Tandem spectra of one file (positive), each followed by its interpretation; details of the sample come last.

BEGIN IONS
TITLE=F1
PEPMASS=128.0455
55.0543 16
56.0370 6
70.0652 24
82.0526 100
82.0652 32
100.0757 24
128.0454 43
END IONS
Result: The ion is C4H6N3O2+. May be an in-source fragment. Eluted at 226 s. CE 35.

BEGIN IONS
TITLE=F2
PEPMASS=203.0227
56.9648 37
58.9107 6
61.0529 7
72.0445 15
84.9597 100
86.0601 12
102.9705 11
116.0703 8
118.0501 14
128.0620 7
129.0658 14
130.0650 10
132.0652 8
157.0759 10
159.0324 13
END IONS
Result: Reads as calcium adduct ion (CaC6H11O5+). This scan alone may not settle the call. (p = 0.86). Eluted at 232 s. CE 35.

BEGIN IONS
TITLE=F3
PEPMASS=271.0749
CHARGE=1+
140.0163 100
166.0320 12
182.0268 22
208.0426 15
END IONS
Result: Assigned ions: 182.0268 C8H8NO2S+, 140.0163 C6H6NOS+. [M+H]+ of C11H14N2O4S, probably 3-(Cystein-S-yl)paracetamol, CC(=O)Nc1ccc(O)c(SCC(N)C(=O)O)c1. (p = 0.75). Eluted at 227 s. CE 35.
Candidates for C11H14N2O4S [M+H]+, with the chance of each: 3-(Cystein-S-yl)paracetamol, CC(=O)Nc1ccc(O)c(SCC(N)C(=O)O)c1 (75%); CC(=O)Nc1ccc(O)cc1SCC(N)C(=O)O (4%); other (21%)

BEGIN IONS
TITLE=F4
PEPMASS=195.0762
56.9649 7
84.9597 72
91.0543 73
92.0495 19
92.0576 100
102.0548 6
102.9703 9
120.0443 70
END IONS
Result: Neutral losses: C2H5NO2 to 120.0443. Fragment formulas: 120.0443 C7H6NO+, 102.0548 C4H8NO2+, 92.0495 C6H6N+, 91.0543 C7H7+. [M+H]+ of C9H10N2O3, probably 4-Aminohippuric acid, Nc1ccc(C(=O)NCC(=O)O)cc1. The spectrum may be mixed. Eluted at 225 s. CE 35.

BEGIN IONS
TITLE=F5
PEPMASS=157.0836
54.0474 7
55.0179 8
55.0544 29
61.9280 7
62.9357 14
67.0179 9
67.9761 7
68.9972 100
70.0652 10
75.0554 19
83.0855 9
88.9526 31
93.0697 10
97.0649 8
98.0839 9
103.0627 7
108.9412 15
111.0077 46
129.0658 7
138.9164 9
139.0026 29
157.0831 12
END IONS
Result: Low-mass fragments fit 129.0658 C5H9N2O2+. No confident formula. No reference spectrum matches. Eluted at 236 s. CE 35.

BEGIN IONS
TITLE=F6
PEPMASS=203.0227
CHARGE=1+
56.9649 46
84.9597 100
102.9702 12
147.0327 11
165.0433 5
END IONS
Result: Reads as calcium adduct ion (CaC6H11O5+). (p = 0.87). Eluted at 234 s. CE 35.

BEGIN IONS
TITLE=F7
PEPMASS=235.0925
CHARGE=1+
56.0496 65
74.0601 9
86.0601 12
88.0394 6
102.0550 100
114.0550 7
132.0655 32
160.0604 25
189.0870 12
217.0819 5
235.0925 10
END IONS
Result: Neutral losses: CH2O2 to 189.0870, C2H5NO2 to 160.0604. Peaks explained: 189.0870 C7H13N2O4+, 160.0604 C6H10NO4+, 132.0655 C5H10NO3+, 102.0550 C4H8NO2+, 86.0601 C4H8NO+, 56.0496 C3H6N+. [M+H]+ of C8H14N2O6, probably Ethylenediaminetriacetic acid, O=C(O)CNCCN(CC(=O)O)CC(=O)O. (p = 0.71). Eluted at 232 s. CE 35.
Candidates for C8H14N2O6 [M+H]+, with the chance of each: Ethylenediaminetriacetic acid, O=C(O)CNCCN(CC(=O)O)CC(=O)O (71%); other (29%)

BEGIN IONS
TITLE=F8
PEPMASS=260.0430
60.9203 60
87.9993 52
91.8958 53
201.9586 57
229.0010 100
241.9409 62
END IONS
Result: Reads as inorganic or metal-containing ion. (p = 0.65). Eluted at 235 s. CE 35.

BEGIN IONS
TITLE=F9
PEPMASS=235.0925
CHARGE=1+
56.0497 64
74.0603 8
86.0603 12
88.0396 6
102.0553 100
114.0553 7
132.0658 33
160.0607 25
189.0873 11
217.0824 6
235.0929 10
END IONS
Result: Neutral losses: CH2O2 to 189.0873, C2H5NO2 to 160.0607. Fragment formulas: 189.0873 C7H13N2O4+, 160.0607 C6H10NO4+, 132.0658 C5H10NO3+, 102.0553 C4H8NO2+, 86.0603 C4H8NO+, 56.0497 C3H6N+. [M+H]+ of C8H14N2O6, probably Ethylenediaminetriacetic acid, O=C(O)CNCCN(CC(=O)O)CC(=O)O. (p = 0.71). Eluted at 225 s. CE 35.
Candidates for C8H14N2O6 [M+H]+, with the chance of each: Ethylenediaminetriacetic acid, O=C(O)CNCCN(CC(=O)O)CC(=O)O (71%); other (29%)

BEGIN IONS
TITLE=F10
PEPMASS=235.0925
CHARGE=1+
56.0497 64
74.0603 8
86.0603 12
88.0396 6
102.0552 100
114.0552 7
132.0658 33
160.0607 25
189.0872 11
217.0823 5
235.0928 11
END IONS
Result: Neutral losses: CH2O2 to 189.0872, C2H5NO2 to 160.0607. Fragments: 189.0872 C7H13N2O4+, 160.0607 C6H10NO4+, 132.0658 C5H10NO3+, 102.0552 C4H8NO2+, 86.0603 C4H8NO+, 56.0497 C3H6N+. [M+H]+ of C8H14N2O6, probably Ethylenediaminetriacetic acid, O=C(O)CNCCN(CC(=O)O)CC(=O)O. (p = 0.71). Eluted at 228 s. CE 35.
Candidates for C8H14N2O6 [M+H]+, with the chance of each: Ethylenediaminetriacetic acid, O=C(O)CNCCN(CC(=O)O)CC(=O)O (71%); other (29%)

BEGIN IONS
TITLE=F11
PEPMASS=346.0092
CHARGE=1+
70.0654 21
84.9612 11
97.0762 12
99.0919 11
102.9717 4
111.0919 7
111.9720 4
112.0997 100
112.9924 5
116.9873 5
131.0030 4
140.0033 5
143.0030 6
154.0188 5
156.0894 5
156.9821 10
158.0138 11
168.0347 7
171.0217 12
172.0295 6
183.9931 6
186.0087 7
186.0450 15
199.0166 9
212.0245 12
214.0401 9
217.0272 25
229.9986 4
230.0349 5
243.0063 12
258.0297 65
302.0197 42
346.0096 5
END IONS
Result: Neutral losses: CO2 to 302.0197. Low-mass fragments fit 111.0919 C6H11N2+, 99.0919 C5H11N2+, 97.0762 C5H9N2+, 70.0654 C4H8N+. Often a marker: 70.0654 (proline immonium); isomers are possible. No confident formula. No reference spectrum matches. Eluted at 228 s. CE 35.

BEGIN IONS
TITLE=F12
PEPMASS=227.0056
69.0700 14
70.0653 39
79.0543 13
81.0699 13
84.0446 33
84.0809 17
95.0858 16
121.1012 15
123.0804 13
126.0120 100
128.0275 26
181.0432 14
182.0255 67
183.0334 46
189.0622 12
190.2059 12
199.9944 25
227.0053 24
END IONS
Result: Neutral losses: HCN to 199.9944. Likely formula C7H6N4OS2 ([M+H]+, ion C7H7N4OS2+). This scan alone may not settle the call. (p = 0.84). Eluted at 230 s. CE 35.

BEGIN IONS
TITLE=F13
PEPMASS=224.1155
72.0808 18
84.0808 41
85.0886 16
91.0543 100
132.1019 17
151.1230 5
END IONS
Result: Low-mass fragments fit 151.1230 C9H15N2+, 132.1019 C6H14NO2+, 91.0543 C7H7+, 84.0808 C5H10N+, 72.0808 C4H10N+. Often a marker: 91.0543 (benzyl or tropylium), 84.0808 (lysine or pipecolate immonium); isomers are possible. No confident formula. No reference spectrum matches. The spectrum may be mixed. Eluted at 236 s. CE 35.

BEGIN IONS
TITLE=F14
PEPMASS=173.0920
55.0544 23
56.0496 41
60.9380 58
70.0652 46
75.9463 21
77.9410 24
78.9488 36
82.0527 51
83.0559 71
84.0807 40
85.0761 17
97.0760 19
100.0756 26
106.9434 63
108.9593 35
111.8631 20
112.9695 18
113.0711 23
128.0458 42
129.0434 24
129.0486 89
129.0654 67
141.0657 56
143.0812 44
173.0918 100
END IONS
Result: Neutral losses: CH2O to 143.0812, CH4O to 141.0657. The ion is C7H13N2O3+. This scan alone may not settle the call. The spectrum may be mixed. Eluted at 232 s. CE 35.

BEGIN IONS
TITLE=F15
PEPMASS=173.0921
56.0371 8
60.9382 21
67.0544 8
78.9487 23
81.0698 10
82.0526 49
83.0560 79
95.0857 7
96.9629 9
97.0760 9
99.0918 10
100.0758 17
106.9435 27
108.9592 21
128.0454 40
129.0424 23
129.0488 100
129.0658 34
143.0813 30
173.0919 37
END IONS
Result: Neutral losses: CH2O to 143.0813. The ion is C7H13N2O3+. This scan alone may not settle the call. Much of the strong signal is not assigned to this ion. The spectrum may be mixed. Eluted at 230 s. CE 35.

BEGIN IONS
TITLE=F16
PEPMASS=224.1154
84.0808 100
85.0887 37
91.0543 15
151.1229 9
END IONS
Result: Low-mass fragments fit 151.1229 C9H15N2+, 91.0543 C7H7+, 84.0808 C5H10N+. Often a marker: 91.0543 (benzyl or tropylium), 84.0808 (lysine or pipecolate immonium); isomers are possible. No confident formula. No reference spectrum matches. Eluted at 230 s. CE 35.

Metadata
MS platform: Thermo Orbitrap ID-X tribrid
Run type: pooled QC
Run details: chromatography: Reversed phase; Thermo Accucore C18 (100 2.1mm, 2.6um); material: Blood (plasma)
Dataset: Metabolomics of COVID patients
